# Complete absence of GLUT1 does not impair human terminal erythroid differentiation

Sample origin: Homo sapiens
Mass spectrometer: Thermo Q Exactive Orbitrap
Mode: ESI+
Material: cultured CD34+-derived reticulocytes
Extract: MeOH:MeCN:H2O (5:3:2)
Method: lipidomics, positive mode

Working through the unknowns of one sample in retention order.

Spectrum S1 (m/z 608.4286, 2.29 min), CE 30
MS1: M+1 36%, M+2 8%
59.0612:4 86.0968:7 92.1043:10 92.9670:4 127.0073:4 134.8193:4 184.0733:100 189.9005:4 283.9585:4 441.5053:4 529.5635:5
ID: Likely formula C31H62NO8P ([M+H]+, ion C31H63NO8P+). Class: Glycerophospholipids. A better scan would help confirm this. Estimated probability 0.76.

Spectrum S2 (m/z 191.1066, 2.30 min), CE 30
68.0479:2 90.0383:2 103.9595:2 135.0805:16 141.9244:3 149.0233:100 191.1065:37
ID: The ion is C12H15O2+. Another ion of the same compound would help confirm this. Some main peaks are unassigned, so the spectrum may be mixed. The spectrum may be mixed.

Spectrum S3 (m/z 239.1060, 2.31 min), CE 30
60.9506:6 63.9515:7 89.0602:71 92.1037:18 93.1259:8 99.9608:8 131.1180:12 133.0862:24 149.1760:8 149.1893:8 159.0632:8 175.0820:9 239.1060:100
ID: Best ion formula, uncertain: C8H19N2O4S+. This spectrum alone may not be enough to confirm it. Estimated probability 0.74. The spectrum may be mixed.
Candidates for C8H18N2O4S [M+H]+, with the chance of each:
- 4-(2-Hydroxyethyl)-1-piperazineethanesulfonic acid, O=S(=O)(O)CCN1CCN(CCO)CC1 (35%)
- other (65%)

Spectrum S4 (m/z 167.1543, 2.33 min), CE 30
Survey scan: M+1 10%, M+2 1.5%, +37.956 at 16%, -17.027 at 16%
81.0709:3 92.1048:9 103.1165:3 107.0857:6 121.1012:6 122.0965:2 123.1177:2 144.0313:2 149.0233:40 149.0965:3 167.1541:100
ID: Best ion formula, uncertain: C10H19N2+. This spectrum alone may not be enough to confirm it.

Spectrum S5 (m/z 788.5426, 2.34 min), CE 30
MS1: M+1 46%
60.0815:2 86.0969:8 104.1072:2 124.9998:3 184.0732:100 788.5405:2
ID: Assigned ions: 184.0732 C5H15NO4P+, 86.0969 C5H12N+. Probably PS 36:2, C42H78NO10P, as [M+H]+. Estimated probability 0.85.

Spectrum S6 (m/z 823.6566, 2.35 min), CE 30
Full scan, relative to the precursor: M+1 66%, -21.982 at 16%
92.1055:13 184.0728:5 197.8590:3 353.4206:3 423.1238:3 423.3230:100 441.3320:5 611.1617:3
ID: The ion is C54H88NaO4+. Another ion of the same compound would help confirm this.

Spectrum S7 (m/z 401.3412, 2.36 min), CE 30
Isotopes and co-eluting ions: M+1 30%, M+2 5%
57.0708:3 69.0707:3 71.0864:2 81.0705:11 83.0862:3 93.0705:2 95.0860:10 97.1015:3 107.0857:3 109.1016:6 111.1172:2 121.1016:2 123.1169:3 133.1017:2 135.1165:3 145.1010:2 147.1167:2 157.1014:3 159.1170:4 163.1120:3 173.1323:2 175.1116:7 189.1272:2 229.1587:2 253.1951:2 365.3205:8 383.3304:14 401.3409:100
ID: Peaks explained: 365.3205 C27H41+, 175.1116 C12H15O+, 95.0860 C7H11+, 81.0705 C6H9+. The ion is C27H45O2+. Class: Steroids and steroid derivatives. Estimated probability 1.00.

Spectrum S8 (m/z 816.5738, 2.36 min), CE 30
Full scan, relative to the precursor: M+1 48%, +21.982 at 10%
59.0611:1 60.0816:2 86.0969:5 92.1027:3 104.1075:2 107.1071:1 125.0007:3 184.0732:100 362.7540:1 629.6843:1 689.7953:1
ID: Fragment formulas: 184.0732 C5H15NO4P+, 86.0969 C5H12N+. Best ion formula, uncertain: C44H83NO10P+. Class: Glycerophospholipids. Estimated probability 0.81.

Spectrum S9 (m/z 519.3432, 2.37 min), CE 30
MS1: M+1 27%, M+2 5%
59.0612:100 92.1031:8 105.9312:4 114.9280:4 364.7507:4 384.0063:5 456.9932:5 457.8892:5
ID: Best ion formula, uncertain: C29H47N2O6+. Another ion of the same compound would help confirm this. Estimated probability 0.64.

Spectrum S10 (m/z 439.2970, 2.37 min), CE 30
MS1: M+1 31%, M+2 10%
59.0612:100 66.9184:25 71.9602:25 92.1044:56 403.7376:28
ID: The ion is C27H44KO2+. Another ion of the same compound would help confirm this. Some main peaks are unassigned, so the spectrum may be mixed.

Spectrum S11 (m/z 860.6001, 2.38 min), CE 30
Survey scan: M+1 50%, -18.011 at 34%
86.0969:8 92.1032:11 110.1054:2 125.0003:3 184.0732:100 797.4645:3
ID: Best ion formula, uncertain: C46H87NO11P+. A better scan would help confirm this. Estimated probability 0.81.

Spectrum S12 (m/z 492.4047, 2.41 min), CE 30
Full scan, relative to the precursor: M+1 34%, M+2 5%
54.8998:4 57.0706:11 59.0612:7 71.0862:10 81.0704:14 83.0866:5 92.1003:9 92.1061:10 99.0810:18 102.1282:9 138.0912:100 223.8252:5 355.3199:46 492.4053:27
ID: Peaks explained: 138.0912 C8H12NO+, 99.0810 C6H11O+. Best ion formula, uncertain: C30H54NO4+. Estimated probability 0.54.

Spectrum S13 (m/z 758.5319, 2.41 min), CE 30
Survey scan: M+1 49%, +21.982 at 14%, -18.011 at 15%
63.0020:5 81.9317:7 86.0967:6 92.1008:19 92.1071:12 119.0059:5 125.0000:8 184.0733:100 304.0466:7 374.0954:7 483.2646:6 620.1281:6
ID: Peaks explained: 184.0733 C5H15NO4P+, 125.0000 C2H6O4P+, 86.0967 C5H12N+. Best ion formula, uncertain: C41H77NO9P+.

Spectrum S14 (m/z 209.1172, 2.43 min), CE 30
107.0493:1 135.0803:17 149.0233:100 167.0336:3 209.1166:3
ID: Best ion formula, uncertain: C12H17O3+. Possibly formed in the source. Some main peaks are unassigned, so the spectrum may be mixed. The spectrum may be mixed.

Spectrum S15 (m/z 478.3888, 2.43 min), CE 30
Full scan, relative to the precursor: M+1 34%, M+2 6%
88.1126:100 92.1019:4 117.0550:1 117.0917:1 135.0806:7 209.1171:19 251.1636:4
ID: Fragments: 209.1171 C12H17O3+, 88.1126 C5H14N+. Best ion formula, uncertain: C29H52NO4+. Class: Steroids and steroid derivatives. Estimated probability 0.83.
